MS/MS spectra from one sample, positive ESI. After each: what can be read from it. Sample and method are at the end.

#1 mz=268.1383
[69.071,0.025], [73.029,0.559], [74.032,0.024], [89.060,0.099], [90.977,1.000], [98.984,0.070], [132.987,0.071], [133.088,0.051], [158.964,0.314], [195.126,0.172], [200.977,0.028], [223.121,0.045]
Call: Low-mass fragments fit 89.060 C4H9O2+, 73.029 C3H5O2+. No confident formula. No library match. Retention time: 433 s.

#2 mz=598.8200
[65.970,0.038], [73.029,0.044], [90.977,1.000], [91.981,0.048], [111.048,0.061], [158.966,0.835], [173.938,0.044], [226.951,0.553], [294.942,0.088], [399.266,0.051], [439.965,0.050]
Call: Reads as inorganic or metal-containing ion. (p = 0.80). Retention time: 435 s.

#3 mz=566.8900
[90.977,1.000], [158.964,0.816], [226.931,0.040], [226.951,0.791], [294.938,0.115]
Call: Reads as inorganic or metal-containing ion. (p = 0.80). Retention time: 435 s.

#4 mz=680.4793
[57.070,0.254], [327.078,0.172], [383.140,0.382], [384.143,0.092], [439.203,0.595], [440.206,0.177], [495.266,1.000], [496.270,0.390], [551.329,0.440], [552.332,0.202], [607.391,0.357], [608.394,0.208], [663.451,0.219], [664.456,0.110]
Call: Likely Tris(2,4-di-tert-butylphenyl)phosphate, CC(C)(C)c1ccc(OP(=O)(Oc2ccc(C(C)(C)C)cc2C(C)(C)C)Oc2ccc(C(C)(C)C)cc2C(C)(C)C)c(C(C)(C)C)c1 (C42H63O4P, [M+NH4]+). (p = 0.77). Retention time: 436 s.
Candidates for C42H63O4P [M+NH4]+, with the chance of each: Tris(2,4-di-tert-butylphenyl)phosphate, CC(C)(C)c1ccc(OP(=O)(Oc2ccc(C(C)(C)C)cc2C(C)(C)C)Oc2ccc(C(C)(C)C)cc2C(C)(C)C)c(C(C)(C)C)c1, p=0.77; not listed, p=0.23
Peak assignments: 57.070 = C4H9+ from *C(C)(C)C; 383.140 = C22H24O4P+; 439.203 = C26H32O4P+; 495.266 = C30H40O4P+; 551.329 = C34H48O4P+; 607.391 = C38H56O4P+; 608.394 = C38H57O4P+•; 663.451 = C42H64O4P+

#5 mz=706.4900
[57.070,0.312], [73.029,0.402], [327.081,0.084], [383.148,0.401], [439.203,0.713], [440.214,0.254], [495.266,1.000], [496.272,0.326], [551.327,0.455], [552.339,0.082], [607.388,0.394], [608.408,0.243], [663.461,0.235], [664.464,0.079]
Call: Low-mass fragments fit 73.029 C3H5O2+, 57.070 C4H9+. No confident formula. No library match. Retention time: 436 s.

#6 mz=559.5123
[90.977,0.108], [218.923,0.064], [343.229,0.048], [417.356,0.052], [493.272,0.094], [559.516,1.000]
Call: Ion formula C34H68N2NaO2+; adduct and structure open. Another ion of the same compound would help confirm this. Retention time: 439 s.

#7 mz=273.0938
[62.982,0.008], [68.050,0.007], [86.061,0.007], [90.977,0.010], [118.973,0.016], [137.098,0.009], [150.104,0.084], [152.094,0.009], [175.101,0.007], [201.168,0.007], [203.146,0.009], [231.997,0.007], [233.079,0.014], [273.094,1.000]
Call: Low-mass fragments fit 68.050 C4H6N+. No confident formula. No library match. Retention time: 440 s.

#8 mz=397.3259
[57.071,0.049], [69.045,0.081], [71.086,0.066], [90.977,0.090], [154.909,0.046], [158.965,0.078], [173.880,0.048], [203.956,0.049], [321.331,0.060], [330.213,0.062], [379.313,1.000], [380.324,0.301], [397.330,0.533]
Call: Precursor loses H2O to 379.313. Low-mass fragments fit 71.086 C5H11+, 69.045 C3H5N2+. No confident formula. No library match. Retention time: 441 s.

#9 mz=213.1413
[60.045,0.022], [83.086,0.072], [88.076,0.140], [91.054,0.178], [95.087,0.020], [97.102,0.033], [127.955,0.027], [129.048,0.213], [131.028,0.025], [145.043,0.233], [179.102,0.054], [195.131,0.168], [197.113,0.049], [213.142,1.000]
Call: Precursor loses H2O to 195.131. Low-mass fragments fit 97.102 C7H13+, 95.087 C7H11+, 83.086 C6H11+. No confident formula. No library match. Retention time: 442 s.

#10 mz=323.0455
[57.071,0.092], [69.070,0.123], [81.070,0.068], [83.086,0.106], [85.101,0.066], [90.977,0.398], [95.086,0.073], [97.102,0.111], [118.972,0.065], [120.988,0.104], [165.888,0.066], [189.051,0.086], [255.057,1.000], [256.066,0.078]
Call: Low-mass fragments fit 97.102 C7H13+, 95.086 C7H11+, 85.101 C6H13+, 83.086 C6H11+, 81.070 C6H9+, 69.070 C5H9+, 57.071 C4H9+. No confident formula. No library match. Retention time: 442 s.

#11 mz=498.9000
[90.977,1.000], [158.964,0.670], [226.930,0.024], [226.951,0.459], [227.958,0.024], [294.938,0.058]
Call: Reads as salt cluster ion (C7H3O10F6Na6+). (p = 0.96). Retention time: 442 s.

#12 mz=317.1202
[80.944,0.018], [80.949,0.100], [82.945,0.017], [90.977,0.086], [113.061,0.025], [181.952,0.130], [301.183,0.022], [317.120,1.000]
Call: Ion formula C12H22NaO8+; adduct and structure open. Another ion of the same compound would help confirm this. Retention time: 444 s.

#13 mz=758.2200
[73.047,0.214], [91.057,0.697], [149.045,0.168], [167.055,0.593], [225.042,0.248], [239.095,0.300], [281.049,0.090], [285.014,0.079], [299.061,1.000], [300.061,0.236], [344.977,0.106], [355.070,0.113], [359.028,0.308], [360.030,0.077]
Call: Reads as siloxane background ion. (p = 0.95). Retention time: 444 s.

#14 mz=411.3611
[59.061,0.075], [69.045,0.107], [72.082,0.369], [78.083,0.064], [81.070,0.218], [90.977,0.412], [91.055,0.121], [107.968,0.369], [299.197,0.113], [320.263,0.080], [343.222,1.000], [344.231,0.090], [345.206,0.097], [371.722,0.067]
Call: Low-mass fragments fit 91.055 C7H7+, 81.070 C6H9+, 72.082 C4H10N+, 69.045 C3H5N2+, 59.061 C2H7N2+. No confident formula. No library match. Retention time: 445 s.

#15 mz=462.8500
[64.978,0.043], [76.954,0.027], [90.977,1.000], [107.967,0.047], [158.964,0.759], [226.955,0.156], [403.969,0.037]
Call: Reads as salt cluster ion (C4H8O10Cl2Na6K+). (p = 0.87). Retention time: 445 s.

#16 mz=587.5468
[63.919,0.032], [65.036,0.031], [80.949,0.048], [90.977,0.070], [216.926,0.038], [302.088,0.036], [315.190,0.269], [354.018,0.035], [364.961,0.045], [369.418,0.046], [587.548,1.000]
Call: Reads as inorganic or metal-containing ion. A better scan would help confirm this. (p = 0.76). Retention time: 446 s.

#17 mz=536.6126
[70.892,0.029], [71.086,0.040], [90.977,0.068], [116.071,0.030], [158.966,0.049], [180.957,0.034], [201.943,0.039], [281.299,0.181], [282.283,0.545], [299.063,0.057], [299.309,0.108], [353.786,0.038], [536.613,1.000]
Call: Low-mass fragments fit 116.071 C5H10NO2+, 71.086 C5H11+. No confident formula. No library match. Retention time: 447 s.

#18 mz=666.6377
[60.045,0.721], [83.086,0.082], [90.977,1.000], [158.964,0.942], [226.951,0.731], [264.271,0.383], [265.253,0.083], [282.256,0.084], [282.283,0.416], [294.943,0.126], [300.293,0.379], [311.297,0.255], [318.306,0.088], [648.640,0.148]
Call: Ion formula C42H84NO4+; adduct and structure open. A better scan would help confirm this. Some main peaks are unassigned, so the spectrum may be mixed. Retention time: 447 s.

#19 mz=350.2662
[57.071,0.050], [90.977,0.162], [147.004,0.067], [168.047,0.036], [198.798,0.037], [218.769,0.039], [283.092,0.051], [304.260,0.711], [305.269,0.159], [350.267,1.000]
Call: Tentative composition C19H37NNaO3+. Another ion of the same compound would help confirm this. (p = 0.69). Retention time: 449 s.
Peak assignments: 57.071 = C4H9+; 304.260 = C18H35NNaO+; 350.267 = precursor

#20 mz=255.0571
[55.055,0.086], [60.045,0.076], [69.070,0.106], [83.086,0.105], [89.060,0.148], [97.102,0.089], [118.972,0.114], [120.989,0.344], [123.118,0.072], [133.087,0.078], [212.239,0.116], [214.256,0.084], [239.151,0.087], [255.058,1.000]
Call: Low-mass fragments fit 60.045 C2H6NO+, 55.055 C4H7+. No confident formula. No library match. Retention time: 450 s.

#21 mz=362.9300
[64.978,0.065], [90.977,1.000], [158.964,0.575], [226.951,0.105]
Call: Reads as salt cluster ion (C2H9O10SNa6+). (p = 0.97). Retention time: 450 s.

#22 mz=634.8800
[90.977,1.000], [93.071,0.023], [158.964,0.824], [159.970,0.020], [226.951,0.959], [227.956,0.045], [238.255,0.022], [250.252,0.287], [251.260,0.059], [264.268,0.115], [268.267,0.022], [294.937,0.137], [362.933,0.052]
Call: Reads as inorganic or metal-containing ion. (p = 0.80). Retention time: 450 s.

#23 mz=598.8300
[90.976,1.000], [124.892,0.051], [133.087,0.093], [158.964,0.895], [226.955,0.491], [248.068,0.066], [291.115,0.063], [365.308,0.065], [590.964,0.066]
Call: Reads as inorganic or metal-containing ion. (p = 0.80). Retention time: 451 s.

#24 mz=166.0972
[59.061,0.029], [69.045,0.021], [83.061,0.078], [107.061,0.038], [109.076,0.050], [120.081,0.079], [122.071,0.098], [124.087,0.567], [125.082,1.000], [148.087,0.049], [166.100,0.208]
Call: Ion C8H12N3O+, likely [M+H]+ of C8H11N3O; structure open. Retention time: 452 s.

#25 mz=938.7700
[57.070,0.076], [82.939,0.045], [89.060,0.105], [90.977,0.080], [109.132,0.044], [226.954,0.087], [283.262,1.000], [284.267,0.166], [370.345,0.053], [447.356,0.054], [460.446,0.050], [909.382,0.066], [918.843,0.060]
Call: Low-mass fragments fit 89.060 C4H9O2+, 57.070 C4H9+. No confident formula. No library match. Retention time: 453 s.

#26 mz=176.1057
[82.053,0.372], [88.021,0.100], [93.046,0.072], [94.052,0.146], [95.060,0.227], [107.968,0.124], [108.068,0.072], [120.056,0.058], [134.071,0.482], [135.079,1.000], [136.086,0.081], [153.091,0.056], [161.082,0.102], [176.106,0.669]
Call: Tentative composition C11H14NO+. A better scan would help confirm this. Retention time: 454 s.

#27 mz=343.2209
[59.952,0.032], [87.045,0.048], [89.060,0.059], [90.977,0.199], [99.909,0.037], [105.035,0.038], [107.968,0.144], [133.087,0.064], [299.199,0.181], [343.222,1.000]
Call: Low-mass fragments fit 89.060 C4H9O2+, 87.045 C4H7O2+. No confident formula. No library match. Retention time: 455 s.

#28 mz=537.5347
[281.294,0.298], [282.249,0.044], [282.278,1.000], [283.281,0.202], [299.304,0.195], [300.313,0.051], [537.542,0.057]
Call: [M+H]+ of C34H68N2O2; a weak lead is N-[2-(hexadecanoylamino)ethyl]hexadecanamide, CCCCCCCCCCCCCCCC(=O)NCCNC(=O)CCCCCCCCCCCCCCC or something close to it. Likely class: Fatty Acyls. (p = 0.68). Retention time: 455 s.
Candidates for C34H68N2O2 [M+H]+, with the chance of each: N-[2-(hexadecanoylamino)ethyl]hexadecanamide, CCCCCCCCCCCCCCCC(=O)NCCNC(=O)CCCCCCCCCCCCCCC, p=0.68; not listed, p=0.32
Peak assignments: 281.294 = C18H37N2+; 282.278 = C18H36NO+; 299.304 = C18H39N2O+

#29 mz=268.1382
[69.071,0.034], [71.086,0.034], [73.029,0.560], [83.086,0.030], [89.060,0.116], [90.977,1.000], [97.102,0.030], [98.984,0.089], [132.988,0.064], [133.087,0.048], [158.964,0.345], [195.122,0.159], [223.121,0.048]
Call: Low-mass fragments fit 89.060 C4H9O2+, 73.029 C3H5O2+. No confident formula. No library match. Retention time: 456 s.

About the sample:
Sample origin: Homo sapiens
Acquired on: Q Exactive
Preparation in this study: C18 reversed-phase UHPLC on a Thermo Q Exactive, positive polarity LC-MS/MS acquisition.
Method: C18 RP-UHPLC, positive mode, Q Exactive
Material: feces
Project: ONR HumanStudy
